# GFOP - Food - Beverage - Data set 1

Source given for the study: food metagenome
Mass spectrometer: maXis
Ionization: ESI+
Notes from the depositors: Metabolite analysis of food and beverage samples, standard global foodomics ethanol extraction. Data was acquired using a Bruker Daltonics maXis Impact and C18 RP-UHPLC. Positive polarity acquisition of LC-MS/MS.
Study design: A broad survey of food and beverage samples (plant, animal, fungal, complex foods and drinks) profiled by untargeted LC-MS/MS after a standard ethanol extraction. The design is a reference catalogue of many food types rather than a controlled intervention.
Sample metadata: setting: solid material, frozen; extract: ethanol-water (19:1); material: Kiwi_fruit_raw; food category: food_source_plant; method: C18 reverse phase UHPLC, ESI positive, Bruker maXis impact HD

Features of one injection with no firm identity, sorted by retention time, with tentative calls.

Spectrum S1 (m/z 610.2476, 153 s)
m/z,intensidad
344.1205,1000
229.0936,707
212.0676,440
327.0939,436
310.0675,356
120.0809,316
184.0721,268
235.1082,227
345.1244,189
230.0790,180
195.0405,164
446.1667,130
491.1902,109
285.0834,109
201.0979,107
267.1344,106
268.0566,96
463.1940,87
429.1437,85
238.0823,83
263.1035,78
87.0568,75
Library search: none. Formula: undetermined.

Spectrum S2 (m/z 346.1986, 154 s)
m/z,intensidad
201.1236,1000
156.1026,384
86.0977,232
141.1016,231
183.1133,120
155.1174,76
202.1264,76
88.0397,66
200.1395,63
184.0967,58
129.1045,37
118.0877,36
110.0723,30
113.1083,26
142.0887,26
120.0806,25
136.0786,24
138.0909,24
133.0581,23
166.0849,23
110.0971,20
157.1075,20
Ion C15H28N3O6+, likely [M+H]+ of C15H27N3O6; structure open.
Peaks: 201.1236: C9H17N2O3+; 200.1395: C9H18N3O2+; 184.0967: C9H14NO3+; 183.1133: C9H15N2O2+; 156.1026: C8H14NO2+; 155.1174: C8H15N2O+; 88.0397: C3H6NO2+; 86.0977: C5H12N+
Chance of each structure for C15H27N3O6 [M+H]+: 0.15 Asp-Ile-Val, CCC(C)C(NC(=O)C(N)CC(=O)O)C(=O)NC(C(=O)O)C(C)C; 0.12 Asp-Leu-Val, CC(C)CC(NC(=O)C(N)CC(=O)O)C(=O)NC(C(=O)O)C(C)C; 0.73 something else

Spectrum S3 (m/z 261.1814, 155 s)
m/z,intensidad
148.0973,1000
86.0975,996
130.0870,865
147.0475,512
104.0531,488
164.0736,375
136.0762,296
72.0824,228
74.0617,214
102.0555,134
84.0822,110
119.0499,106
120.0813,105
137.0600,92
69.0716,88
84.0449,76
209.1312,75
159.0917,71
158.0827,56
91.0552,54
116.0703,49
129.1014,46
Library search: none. Ranked ion formulas (unconfirmed): C12H25N2O4+ 0.14. Fragments with one fitting formula: 158.0827 C7H12NO3+, 148.0973 C6H14NO3+, 130.0870 C6H12NO2+, 102.0555 C4H8NO2+, 86.0975 C5H12N+, 84.0449 C4H6NO+. Commonly read as 86.0975 (leucine or isoleucine immonium), though other structures fit.

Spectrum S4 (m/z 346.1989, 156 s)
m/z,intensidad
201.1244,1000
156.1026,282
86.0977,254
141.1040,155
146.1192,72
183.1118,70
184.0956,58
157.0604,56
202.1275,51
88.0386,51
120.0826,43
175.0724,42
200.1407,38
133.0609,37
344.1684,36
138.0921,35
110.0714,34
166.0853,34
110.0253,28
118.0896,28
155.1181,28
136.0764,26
Ion C15H28N3O6+, likely [M+H]+ of C15H27N3O6; structure open.
Peaks: 201.1244: C9H17N2O3+; 175.0724: C6H11N2O4+; 157.0604: C6H9N2O3+; 156.1026: C8H14NO2+; 88.0386: C3H6NO2+; 86.0977: C5H12N+
Chance of each structure for C15H27N3O6 [M+H]+: 0.15 Asp-Ile-Val, CCC(C)C(NC(=O)C(N)CC(=O)O)C(=O)NC(C(=O)O)C(C)C; 0.12 Asp-Leu-Val, CC(C)CC(NC(=O)C(N)CC(=O)O)C(=O)NC(C(=O)O)C(C)C; 0.73 something else

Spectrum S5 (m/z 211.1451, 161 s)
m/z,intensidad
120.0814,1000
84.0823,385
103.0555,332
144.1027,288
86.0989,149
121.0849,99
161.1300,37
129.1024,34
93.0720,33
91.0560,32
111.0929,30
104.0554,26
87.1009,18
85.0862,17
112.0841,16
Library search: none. Formula: undetermined. Fragments with one fitting formula: 144.1027 C7H14NO2+, 103.0555 C8H7+.

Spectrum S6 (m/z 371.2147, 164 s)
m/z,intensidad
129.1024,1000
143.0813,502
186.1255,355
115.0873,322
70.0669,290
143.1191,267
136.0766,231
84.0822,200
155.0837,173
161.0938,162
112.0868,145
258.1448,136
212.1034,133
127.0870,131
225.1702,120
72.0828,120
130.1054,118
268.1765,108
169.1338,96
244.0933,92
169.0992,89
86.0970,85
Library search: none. Formula: undetermined. Fragments with one fitting formula: 143.1191 C7H15N2O+, 143.0813 C6H11N2O2+, 115.0873 C5H11N2O+, 112.0868 C5H10N3+, 86.0970 C5H12N+.

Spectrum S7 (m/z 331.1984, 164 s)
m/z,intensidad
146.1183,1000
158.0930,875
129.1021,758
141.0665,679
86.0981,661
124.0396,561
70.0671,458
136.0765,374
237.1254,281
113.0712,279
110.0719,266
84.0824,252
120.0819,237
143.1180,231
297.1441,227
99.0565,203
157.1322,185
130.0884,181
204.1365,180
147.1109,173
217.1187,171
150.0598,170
Best ion formula, uncertain: C14H27N4O5+.
Peaks: 237.1254: C12H17N2O3+; 217.1187: C9H17N2O4+; 158.0930: C6H12N3O2+; 146.1183: C7H16NO2+; 143.1180: C7H15N2O+; 141.0665: C6H9N2O2+; 124.0396: C6H6NO2+; 113.0712: C5H9N2O+; 110.0719: C5H8N3+; 99.0565: C4H7N2O+

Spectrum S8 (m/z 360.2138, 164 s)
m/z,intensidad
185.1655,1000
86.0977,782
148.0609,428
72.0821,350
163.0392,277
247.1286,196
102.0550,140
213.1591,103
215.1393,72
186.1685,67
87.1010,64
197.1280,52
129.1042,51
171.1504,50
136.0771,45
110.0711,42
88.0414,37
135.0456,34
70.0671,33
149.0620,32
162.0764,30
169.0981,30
[M+H]+ of C16H29N3O6; a weak lead is Ile-Val-Glu, CCC(C)C(N)C(=O)NC(C(=O)NC(CCC(=O)O)C(=O)O)C(C)C or something close to it.
Peaks: 247.1286: C10H19N2O5+; 215.1393: C10H19N2O3+; 197.1280: C10H17N2O2+; 185.1655: C10H21N2O+; 171.1504: C9H19N2O+; 163.0392: C9H7O3+; 148.0609: C5H10NO4+; 110.0711: C5H8N3+; 102.0550: C4H8NO2+; 86.0977: C5H12N+
Chance of each structure for C16H29N3O6 [M+H]+: 0.18 Leu-Val-Glu, CC(C)CC(N)C(=O)NC(C(=O)NC(CCC(=O)O)C(=O)O)C(C)C; 0.09 Ile-Val-Glu, CCC(C)C(N)C(=O)NC(C(=O)NC(CCC(=O)O)C(=O)O)C(C)C; 0.04 Val-Leu-Glu, CC(C)CC(NC(=O)C(N)C(C)C)C(=O)NC(CCC(=O)O)C(=O)O; 0.69 something else

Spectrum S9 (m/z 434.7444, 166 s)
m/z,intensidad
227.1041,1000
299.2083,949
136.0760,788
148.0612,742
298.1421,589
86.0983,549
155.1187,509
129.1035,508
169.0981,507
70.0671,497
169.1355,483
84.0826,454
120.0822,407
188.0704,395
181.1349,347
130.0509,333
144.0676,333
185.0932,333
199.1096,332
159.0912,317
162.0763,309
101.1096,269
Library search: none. Formula: undetermined. Fragments with one fitting formula: 155.1187 C8H15N2O+, 130.0509 C5H8NO3+.

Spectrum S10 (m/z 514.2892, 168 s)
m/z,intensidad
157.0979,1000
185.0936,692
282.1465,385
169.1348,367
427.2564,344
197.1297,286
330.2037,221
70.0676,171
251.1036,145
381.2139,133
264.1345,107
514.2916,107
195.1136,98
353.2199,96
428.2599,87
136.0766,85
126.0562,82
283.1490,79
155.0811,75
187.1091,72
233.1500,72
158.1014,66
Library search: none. Ranked ion formulas (unconfirmed): C23H40N5O8+ 0.09. Fragments with one fitting formula: 169.1348 C9H17N2O+, 126.0562 C6H8NO2+.

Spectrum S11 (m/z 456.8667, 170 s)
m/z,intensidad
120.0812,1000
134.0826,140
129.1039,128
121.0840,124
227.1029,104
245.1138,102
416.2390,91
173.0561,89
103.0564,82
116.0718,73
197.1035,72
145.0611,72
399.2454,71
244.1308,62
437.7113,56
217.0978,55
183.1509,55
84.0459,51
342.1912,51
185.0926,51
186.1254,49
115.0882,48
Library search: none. Formula: undetermined. Fragments with one fitting formula: 173.0561 C6H9N2O4+, 145.0611 C5H9N2O3+, 134.0826 C5H12NO3+, 116.0718 C5H10NO2+.

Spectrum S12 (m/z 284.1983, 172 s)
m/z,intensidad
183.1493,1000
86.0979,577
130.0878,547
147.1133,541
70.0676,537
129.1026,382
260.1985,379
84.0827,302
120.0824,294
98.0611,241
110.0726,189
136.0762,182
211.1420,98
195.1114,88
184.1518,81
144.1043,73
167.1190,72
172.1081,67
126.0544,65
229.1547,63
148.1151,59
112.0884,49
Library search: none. Formula: undetermined. Fragments with one fitting formula: 172.1081 C7H14N3O2+, 167.1190 C9H15N2O+, 147.1133 C6H15N2O2+, 98.0611 C5H8NO+.

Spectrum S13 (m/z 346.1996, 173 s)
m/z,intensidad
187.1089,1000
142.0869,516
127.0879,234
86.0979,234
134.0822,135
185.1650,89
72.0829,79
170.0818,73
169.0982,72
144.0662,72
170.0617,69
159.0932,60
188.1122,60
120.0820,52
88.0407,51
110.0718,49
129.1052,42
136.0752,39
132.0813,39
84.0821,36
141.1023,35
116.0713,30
[M+H]+ of C15H27N3O6; a weak lead is Asp-Val-Leu, CC(C)CC(NC(=O)C(NC(=O)C(N)CC(=O)O)C(C)C)C(=O)O or something close to it.
Peaks: 187.1089: C8H15N2O3+; 185.1650: C10H21N2O+; 170.0818: C8H12NO3+; 170.0617: C11H8NO+; 169.0982: C8H13N2O2+; 159.0932: C10H11N2+; 144.0662: C6H10NO3+; 142.0869: C7H12NO2+; 134.0822: C5H12NO3+; 127.0879: C6H11N2O+; 110.0718: C5H8N3+
Chance of each structure for C15H27N3O6 [M+H]+: 0.17 Asp-Val-Leu, CC(C)CC(NC(=O)C(NC(=O)C(N)CC(=O)O)C(C)C)C(=O)O; 0.08 Asp-Val-Ile, CCC(C)C(NC(=O)C(NC(=O)C(N)CC(=O)O)C(C)C)C(=O)O; 0.75 something else

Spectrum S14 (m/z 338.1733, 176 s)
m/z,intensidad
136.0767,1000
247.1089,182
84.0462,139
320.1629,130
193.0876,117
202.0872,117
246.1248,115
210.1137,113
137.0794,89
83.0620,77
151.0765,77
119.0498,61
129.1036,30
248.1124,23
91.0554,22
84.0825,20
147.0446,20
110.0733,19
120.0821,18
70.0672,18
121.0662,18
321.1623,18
Ion C16H24N3O5+, likely [M+H]+ of C16H23N3O5; structure open. Likely class: Carboxylic acids and derivatives.
Peaks: 320.1629: C16H22N3O4+; 247.1089: C13H15N2O3+; 246.1248: C13H16N3O2+; 210.1137: C11H16NO3+; 202.0872: C12H12NO2+; 193.0876: C11H13O3+; 151.0765: C9H11O2+; 119.0498: C8H7O+
Chance of each structure for C16H23N3O5 [M+H]+: 0.19 CCOC(=O)C(Cc1ccc(O)cc1)NC(=O)C(N)CCC(N)=O (in silico); 0.81 something else

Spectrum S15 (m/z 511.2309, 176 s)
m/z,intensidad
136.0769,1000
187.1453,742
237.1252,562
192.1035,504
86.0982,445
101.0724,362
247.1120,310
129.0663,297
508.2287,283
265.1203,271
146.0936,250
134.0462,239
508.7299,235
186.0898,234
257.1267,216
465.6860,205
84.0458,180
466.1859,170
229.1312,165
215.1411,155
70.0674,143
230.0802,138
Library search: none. Formula: undetermined. Fragments with one fitting formula: 129.0663 C5H9N2O2+.

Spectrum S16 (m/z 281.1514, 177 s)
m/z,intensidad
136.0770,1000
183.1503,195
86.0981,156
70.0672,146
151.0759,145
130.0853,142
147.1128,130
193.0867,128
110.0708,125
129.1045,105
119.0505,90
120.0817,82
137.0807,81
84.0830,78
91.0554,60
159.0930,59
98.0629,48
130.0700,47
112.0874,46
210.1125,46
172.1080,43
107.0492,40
Ion C14H21N2O4+, likely [M+H]+ of C14H20N2O4; structure open.
Peaks: 210.1125: C11H16NO3+; 193.0867: C11H13O3+; 183.1503: C10H19N2O+; 159.0930: C10H11N2+; 151.0759: C9H11O2+; 147.1128: C6H15N2O2+; 119.0505: C8H7O+; 91.0554: C7H7+
Chance of each structure for C14H20N2O4 [M+H]+: 0.13 Tyrosyl-Valine, CC(C)C(NC(=O)C(N)Cc1ccc(O)cc1)C(=O)O; 0.04 CCCC(NC(=O)C(N)Cc1ccc(O)cc1)C(=O)O (in silico); 0.83 something else

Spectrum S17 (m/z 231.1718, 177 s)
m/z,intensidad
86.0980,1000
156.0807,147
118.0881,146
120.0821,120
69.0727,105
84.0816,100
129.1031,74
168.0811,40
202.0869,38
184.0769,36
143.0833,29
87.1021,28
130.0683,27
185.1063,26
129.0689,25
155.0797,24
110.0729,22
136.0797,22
Best ion formula, uncertain: C11H23N2O3+. The call may need more than this one scan. Much of the strong signal is not assigned to this ion.

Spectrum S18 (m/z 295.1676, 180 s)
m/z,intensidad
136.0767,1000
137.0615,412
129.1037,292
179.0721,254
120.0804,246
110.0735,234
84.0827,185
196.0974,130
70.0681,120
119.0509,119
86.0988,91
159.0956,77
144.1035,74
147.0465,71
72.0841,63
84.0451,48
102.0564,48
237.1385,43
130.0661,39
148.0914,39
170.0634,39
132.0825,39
Best ion formula, uncertain: C15H23N2O4+. Likely class: Carboxylic acids and derivatives.
Peaks: 196.0974: C10H14NO3+; 179.0721: C10H11O3+; 84.0451: C4H6NO+
Chance of each structure for C15H22N2O4 [M+H]+: 0.14 COC(=O)C(Cc1ccc(O)cc1)NC(=O)C(N)C(C)C; 0.86 something else

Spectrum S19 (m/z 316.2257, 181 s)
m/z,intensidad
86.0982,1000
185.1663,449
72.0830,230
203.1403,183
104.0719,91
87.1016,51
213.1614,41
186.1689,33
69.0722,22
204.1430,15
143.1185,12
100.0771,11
Best ion formula, uncertain: C15H30N3O4+. The call may need more than this one scan. Much of the strong signal is not assigned to this ion.

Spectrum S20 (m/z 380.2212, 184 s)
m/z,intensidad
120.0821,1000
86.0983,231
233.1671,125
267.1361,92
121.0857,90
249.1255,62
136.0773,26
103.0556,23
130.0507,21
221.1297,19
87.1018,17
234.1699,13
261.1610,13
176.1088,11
[M+H]+ of C19H29N3O5; a weak lead is Leu-Phe-Thr, CC(C)CC(N)C(=O)NC(Cc1ccccc1)C(=O)NC(C(=O)O)C(C)O or something close to it. Likely class: Polypeptides.
Peaks: 267.1361: C13H19N2O4+; 249.1255: C13H17N2O3+; 233.1671: C14H21N2O+
Chance of each structure for C19H29N3O5 [M+H]+: 0.22 Ile-Phe-Thr, CCC(C)C(N)C(=O)NC(Cc1ccccc1)C(=O)NC(C(=O)O)C(C)O; 0.19 Leu-Phe-Thr, CC(C)CC(N)C(=O)NC(Cc1ccccc1)C(=O)NC(C(=O)O)C(C)O; 0.59 something else

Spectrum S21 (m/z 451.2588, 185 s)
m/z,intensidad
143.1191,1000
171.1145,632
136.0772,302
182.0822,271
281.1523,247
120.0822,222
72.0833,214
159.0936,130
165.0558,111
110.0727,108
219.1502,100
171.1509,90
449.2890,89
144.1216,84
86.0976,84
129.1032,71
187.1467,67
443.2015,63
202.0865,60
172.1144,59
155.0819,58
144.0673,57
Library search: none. Formula: undetermined. Fragments with one fitting formula: 171.1509 C9H19N2O+, 143.1191 C7H15N2O+, 86.0976 C5H12N+.

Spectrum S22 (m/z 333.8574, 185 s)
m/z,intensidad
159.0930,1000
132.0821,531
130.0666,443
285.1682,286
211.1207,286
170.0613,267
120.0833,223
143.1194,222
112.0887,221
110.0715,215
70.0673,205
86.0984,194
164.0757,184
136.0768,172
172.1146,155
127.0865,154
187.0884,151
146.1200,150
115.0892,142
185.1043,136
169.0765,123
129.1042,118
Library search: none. Formula: undetermined. Fragments with one fitting formula: 132.0821 C9H10N+, 130.0666 C9H8N+. Commonly read as 130.0666 (indole methylene), though other structures fit.
